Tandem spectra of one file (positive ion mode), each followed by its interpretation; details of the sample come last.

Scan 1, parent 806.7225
strong (>30%): 509.479 547.502 561.530
medium (5-30%): 507.577 519.462 [C30H63O6+] 521.501 533.483 [C34H63NO3+•] 535.521 563.512 575.542 [C38H71O3+] 589.543 [C35H73O6+] 789.699 [C50H93O6+ (NH3 lost)]
weak (<5%): 263.287 510.337 523.510 537.529 548.232 549.494 562.229 577.539 603.564 771.748
What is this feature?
Ion formula C50H96NO6+; adduct and structure open. Likely class: Glycerolipids. A better scan would help confirm this. It comes off at 26.9 min.

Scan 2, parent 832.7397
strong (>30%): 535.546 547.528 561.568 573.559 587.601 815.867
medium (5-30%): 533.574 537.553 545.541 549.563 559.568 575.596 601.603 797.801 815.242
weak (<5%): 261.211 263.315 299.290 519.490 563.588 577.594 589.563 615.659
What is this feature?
Best ion formula, uncertain: C52H98NO6+. It comes off at 27.0 min.

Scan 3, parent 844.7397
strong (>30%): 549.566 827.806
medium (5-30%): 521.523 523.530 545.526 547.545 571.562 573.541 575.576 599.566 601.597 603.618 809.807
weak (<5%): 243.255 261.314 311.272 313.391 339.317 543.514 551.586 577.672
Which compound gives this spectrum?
Best ion formula, uncertain: C53H98NO6+. It comes off at 27.0 min.

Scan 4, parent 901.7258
strong (>30%): 619.599 [C39H80NaO3+] 621.599 [C44H77O+] 623.609 [C42H80NaO+]
medium (5-30%): 597.575 599.592 601.637 620.621 622.595 624.613 645.583 [C42H77O4+] 883.904
weak (<5%): 884.988
What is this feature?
Likely formula C57H98O6 ([M+Na]+, ion C57H98NaO6+). Likely class: Glycerolipids. A better scan would help confirm this. It comes off at 27.0 min.

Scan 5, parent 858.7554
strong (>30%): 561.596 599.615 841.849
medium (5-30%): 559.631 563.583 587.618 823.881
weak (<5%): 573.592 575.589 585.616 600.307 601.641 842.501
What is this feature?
Best ion formula, uncertain: C54H100NO6+. A better scan would help confirm this. Some main peaks are unassigned, so the spectrum may be mixed. It comes off at 27.0 min.

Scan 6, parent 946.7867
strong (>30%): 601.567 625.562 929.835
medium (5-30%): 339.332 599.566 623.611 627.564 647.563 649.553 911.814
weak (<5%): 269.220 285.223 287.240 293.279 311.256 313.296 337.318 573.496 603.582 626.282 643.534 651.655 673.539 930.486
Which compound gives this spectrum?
Best ion formula, uncertain: C61H104NO6+. A better scan would help confirm this. It comes off at 27.0 min.

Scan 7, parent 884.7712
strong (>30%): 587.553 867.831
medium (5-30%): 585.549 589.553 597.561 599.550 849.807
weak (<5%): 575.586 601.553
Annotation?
Best ion formula, uncertain: C56H102NO6+. Some main peaks are unassigned, so the spectrum may be mixed. It comes off at 27.1 min.

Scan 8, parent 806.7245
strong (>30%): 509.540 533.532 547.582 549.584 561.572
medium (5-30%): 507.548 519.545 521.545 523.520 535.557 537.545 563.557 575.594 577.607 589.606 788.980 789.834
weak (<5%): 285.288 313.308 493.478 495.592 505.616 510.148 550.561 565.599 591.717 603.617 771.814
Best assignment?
Ion formula C50H96NO6+; adduct and structure open. A better scan would help confirm this. It comes off at 27.1 min.

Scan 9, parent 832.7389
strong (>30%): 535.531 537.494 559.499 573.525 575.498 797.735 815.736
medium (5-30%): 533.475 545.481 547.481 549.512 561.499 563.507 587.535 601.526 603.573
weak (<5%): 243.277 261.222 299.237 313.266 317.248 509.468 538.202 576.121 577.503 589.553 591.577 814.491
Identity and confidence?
Ion formula C52H98NO6+; adduct and structure open. A better scan would help confirm this. It comes off at 27.1 min.

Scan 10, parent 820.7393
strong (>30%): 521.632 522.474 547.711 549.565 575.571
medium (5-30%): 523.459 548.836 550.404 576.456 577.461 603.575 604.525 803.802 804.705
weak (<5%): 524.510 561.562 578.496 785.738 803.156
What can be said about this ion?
Best ion formula, uncertain: C51H98NO6+. It comes off at 27.1 min.

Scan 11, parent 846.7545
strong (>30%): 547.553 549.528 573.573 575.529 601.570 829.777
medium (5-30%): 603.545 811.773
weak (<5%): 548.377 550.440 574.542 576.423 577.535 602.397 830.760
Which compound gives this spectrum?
Best ion formula, uncertain: C53H100NO6+. A better scan would help confirm this. It comes off at 27.2 min.

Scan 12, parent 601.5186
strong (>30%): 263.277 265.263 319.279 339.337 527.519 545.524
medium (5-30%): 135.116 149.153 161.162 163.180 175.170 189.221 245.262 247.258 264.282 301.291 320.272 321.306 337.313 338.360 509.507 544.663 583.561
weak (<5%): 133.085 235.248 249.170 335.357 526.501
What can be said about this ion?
Best ion formula, uncertain: C39H69O4+. A better scan would help confirm this. It comes off at 27.2 min.

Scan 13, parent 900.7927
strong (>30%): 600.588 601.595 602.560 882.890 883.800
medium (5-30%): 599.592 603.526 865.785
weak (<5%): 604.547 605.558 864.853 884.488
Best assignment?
Best ion formula, uncertain: C57H104NO6+. The selected precursor is its M+2 isotope peak. It comes off at 27.3 min.

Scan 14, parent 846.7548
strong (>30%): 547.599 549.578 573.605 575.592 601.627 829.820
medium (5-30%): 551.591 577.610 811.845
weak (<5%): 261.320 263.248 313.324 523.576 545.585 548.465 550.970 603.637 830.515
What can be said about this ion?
Best ion formula, uncertain: C53H100NO6+. It comes off at 27.3 min.

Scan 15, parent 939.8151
strong (>30%): 291.233 [C19H31O2+]
medium (5-30%): 96.015 103.866 192.182 282.254 347.264 444.919 479.094 549.171 569.503 593.899 644.107 650.580 673.773 733.370 822.355
Annotation?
Best ion formula, uncertain: C59H107N2O6+. This ion alone may not settle the call. It comes off at 27.3 min.

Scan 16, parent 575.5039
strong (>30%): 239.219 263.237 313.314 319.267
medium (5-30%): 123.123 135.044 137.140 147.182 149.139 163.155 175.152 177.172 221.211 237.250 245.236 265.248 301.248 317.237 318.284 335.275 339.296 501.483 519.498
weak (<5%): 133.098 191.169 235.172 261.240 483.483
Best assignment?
Best ion formula, uncertain: C37H67O4+. It comes off at 27.4 min.

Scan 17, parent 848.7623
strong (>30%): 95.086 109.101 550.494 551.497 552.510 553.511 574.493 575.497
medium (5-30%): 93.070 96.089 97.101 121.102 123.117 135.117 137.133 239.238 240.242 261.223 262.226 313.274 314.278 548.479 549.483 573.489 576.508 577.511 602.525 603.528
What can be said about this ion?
Ion formula C53H100NO6+; adduct and structure open. The selected precursor is its M+2 isotope peak. It comes off at 27.4 min.

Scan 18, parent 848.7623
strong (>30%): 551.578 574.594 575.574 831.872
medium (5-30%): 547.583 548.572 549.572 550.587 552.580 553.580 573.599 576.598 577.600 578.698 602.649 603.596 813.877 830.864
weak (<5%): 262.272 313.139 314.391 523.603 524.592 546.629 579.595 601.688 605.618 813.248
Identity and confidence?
Ion formula C53H100NO6+; adduct and structure open. The selected precursor is its M+2 isotope peak. It comes off at 27.4 min.

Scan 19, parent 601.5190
strong (>30%): 95.086 [C7H11+] 109.101 [C8H13+] 121.102 [C9H13+] 135.117 [C10H15+] 601.520 [C39H69O4+ precursor]
medium (5-30%): 91.054 [C7H7+] 93.070 [C7H9+] 97.101 [C7H13+] 105.070 [C8H9+] 107.086 [C8H11+] 111.117 [C8H15+] 119.086 [C9H11+] 123.117 [C9H15+] 133.102 [C10H13+] 137.133 [C10H17+] 147.117 [C11H15+] 149.133 [C11H17+] 151.149 [C11H19+] 161.133 [C12H17+] 163.149 [C12H19+] 175.149 [C13H19+] 245.227 [C18H29+] 247.243 [C18H31+] 263.238 [C18H31O+] 265.254 [C18H33O+]
weak (<5%): 111.081 [C7H11O+] 153.128 [C10H17O+] 165.165 [C12H21+]
Best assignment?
Likely formula C39H70O5 ([M+H-H2O]+, ion C39H69O4+). It comes off at 27.4 min.

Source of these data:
Organism: Homo sapiens
Instrument: LTQ Velos ETD
Material: blood plasma
Method: LC-MS/MS lipidomics positive mode
Clinical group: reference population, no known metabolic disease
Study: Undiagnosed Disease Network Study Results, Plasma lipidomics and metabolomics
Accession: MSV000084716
